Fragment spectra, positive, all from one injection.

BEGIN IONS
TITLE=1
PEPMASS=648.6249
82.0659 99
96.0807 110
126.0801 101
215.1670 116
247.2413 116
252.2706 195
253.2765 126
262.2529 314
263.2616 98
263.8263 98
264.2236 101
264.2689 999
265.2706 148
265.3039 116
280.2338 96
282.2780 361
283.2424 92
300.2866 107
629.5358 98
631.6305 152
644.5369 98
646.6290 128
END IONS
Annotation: Probably Cer 42:2;O2, C42H81NO3, as [M+H]+. Estimated probability 0.74. It comes off at 641 s.
Annotated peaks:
283.2424 C21H31+
282.2780 C18H36NO+
264.2689 C18H34N+
262.2529 C18H32N+
252.2706 C17H34N+
247.2413 C18H31+
96.0807 C6H10N+
82.0659 C5H8N+

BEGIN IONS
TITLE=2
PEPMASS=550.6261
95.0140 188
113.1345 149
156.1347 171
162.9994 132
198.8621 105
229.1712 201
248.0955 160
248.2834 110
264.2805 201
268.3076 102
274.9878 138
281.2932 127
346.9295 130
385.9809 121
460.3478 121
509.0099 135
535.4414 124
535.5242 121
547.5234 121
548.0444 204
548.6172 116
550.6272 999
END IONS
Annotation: Best ion formula, uncertain: C38H80N+. This scan alone may not settle the call. Some main peaks are unassigned, so the spectrum may be mixed. It comes off at 643 s.

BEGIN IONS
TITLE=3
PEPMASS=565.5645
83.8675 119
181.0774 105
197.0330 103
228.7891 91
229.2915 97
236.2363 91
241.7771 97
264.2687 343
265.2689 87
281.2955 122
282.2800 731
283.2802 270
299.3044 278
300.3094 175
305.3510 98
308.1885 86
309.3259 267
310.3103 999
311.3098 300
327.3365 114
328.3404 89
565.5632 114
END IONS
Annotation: Best ion formula, uncertain: C36H73N2O2+. Estimated probability 0.57. It comes off at 652 s.
Candidates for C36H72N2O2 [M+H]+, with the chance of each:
N-[2-(hexadecanoylamino)ethyl]octadecanamide, CCCCCCCCCCCCCCCCCC(=O)NCCNC(=O)CCCCCCCCCCCCCCC 0.32
N-[4-(hexadecanoylamino)butyl]hexadecanamide, CCCCCCCCCCCCCCCC(=O)NCCCCNC(=O)CCCCCCCCCCCCCCC 0.03
other 0.65
Annotated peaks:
565.5632 precursor
327.3365 C20H43N2O+
310.3103 C20H40NO+
309.3259 C20H41N2+
299.3044 C18H39N2O+
282.2800 C18H36NO+
281.2955 C18H37N2+
264.2687 C18H34N+
236.2363 C16H30N+

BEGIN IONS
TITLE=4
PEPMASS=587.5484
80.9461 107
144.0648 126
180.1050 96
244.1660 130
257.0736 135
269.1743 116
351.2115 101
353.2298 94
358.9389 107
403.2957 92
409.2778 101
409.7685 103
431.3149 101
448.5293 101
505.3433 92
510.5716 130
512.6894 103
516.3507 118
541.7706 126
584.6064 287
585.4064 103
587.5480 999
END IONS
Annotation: Best ion formula, uncertain: C36H72N2NaO2+. Another ion of the same compound would help confirm this. Some main peaks are unassigned, so the spectrum may be mixed. It comes off at 658 s.

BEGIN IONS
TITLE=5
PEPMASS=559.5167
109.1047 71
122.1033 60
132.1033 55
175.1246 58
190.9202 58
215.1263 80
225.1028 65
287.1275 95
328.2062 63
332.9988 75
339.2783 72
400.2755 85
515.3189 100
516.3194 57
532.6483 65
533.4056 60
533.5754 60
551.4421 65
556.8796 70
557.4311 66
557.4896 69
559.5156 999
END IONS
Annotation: Best ion formula, uncertain: C34H68N2NaO2+. Another ion of the same compound would help confirm this. It comes off at 661 s.

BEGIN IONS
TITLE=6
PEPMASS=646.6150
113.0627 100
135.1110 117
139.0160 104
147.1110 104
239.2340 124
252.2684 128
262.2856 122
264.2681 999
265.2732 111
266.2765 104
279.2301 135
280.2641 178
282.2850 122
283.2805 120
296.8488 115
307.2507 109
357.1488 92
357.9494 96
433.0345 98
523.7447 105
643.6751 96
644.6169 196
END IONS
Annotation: Ion C42H80NO3+, likely [M+H]+ of C42H79NO3; structure open. Likely class: Sphingolipids. Estimated probability 0.81. It comes off at 664 s.
Annotated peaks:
280.2641 C18H34NO+
279.2301 C18H31O2+
264.2681 C18H34N+
252.2684 C17H34N+

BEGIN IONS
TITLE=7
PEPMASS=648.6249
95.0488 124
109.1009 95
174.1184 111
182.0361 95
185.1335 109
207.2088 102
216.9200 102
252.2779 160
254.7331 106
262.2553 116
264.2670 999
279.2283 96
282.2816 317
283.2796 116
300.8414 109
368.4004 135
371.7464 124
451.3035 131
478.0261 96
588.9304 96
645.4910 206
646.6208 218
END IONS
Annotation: Ion C42H82NO3+, likely [M+H]+ of C42H81NO3; structure open. Likely class: Sphingolipids. This scan alone may not settle the call. Estimated probability 0.78. It comes off at 677 s.
Annotated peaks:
282.2816 C18H36NO+
264.2670 C18H34N+
185.1335 C14H17+
109.1009 C8H13+
95.0488 C6H7O+

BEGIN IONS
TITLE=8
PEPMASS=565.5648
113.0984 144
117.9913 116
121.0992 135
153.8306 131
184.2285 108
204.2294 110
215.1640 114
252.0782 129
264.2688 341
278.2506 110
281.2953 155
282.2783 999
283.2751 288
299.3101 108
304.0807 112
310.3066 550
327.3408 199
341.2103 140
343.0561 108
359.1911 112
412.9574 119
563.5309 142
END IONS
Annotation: Best ion formula, uncertain: C36H73N2O2+. This scan alone may not settle the call. Some main peaks are unassigned, so the spectrum may be mixed. It comes off at 685 s.

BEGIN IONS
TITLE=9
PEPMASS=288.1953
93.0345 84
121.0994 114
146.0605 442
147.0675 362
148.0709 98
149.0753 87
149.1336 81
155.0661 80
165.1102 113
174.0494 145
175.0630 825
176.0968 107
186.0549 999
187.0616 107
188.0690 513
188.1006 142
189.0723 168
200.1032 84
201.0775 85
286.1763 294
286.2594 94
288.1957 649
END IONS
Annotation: Ion formula C18H26NO2+; adduct and structure open. This scan alone may not settle the call. It comes off at 710 s.

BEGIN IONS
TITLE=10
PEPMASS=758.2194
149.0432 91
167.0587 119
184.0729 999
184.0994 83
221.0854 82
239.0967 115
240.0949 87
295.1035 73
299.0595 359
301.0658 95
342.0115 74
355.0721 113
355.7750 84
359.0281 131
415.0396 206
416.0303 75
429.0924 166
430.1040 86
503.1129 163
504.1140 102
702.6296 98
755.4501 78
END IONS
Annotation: Likely siloxane background ion. This scan alone may not settle the call. Estimated probability 0.90. It comes off at 735 s.

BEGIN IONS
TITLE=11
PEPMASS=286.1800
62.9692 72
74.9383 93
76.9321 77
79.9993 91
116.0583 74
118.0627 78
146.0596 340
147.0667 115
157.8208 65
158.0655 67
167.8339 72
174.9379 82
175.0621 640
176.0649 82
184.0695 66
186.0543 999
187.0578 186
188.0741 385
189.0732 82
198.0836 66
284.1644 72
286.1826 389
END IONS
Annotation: Ion C18H24NO2+, likely [M+H]+ of C18H23NO2; structure open. This scan alone may not settle the call. Estimated probability 0.76. It comes off at 752 s.
Candidates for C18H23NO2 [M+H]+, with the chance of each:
1-hydroxy-2-(non-1-en-1-yl)quinolin-4-one, CCCCCCCC=Cc1cc(=O)c2ccccc2n1O 0.16
1-hydroxy-2-[(E)-non-2-enyl]quinolin-4-one, CCCCCCC=CCc1cc(=O)c2ccccc2n1O 0.03
other 0.81
Annotated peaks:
286.1826 precursor
186.0543 C11H8NO2+
146.0596 C9H8NO+

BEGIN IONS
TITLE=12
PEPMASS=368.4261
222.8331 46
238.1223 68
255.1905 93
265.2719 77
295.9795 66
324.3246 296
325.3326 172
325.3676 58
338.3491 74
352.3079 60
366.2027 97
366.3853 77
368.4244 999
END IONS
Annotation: Best ion formula, uncertain: C25H54N+. This scan alone may not settle the call. It comes off at 754 s.

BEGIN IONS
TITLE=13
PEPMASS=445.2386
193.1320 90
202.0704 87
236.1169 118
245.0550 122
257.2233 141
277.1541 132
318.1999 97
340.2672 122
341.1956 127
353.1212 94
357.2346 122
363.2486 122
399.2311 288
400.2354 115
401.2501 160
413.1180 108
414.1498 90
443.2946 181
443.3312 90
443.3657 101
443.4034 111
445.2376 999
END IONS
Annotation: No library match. No formula scored well. Losses from the precursor: CO2 to 401.2501, CH2O2 to 399.2311. It comes off at 759 s.

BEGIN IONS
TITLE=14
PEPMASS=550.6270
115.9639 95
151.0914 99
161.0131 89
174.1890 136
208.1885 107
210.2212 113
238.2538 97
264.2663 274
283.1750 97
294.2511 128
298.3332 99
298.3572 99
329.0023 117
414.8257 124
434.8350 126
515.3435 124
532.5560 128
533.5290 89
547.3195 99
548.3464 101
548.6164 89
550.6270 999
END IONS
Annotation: Best ion formula, uncertain: C38H80N+. It comes off at 759 s.

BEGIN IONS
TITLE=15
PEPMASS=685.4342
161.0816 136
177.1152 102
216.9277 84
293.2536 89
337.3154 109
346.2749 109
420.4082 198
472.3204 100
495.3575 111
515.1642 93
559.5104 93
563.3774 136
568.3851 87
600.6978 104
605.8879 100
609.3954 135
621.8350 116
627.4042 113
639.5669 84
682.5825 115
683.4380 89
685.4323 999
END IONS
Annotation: Best ion formula, uncertain: C42H63NaO4P+. Another ion of the same compound would help confirm this. It comes off at 774 s.

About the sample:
Instrument: maXis
Study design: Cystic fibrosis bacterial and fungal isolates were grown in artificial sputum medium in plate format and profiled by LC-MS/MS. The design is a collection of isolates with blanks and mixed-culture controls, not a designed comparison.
This injection: run type: blank
Project: CF Strains ASM Media
MassIVE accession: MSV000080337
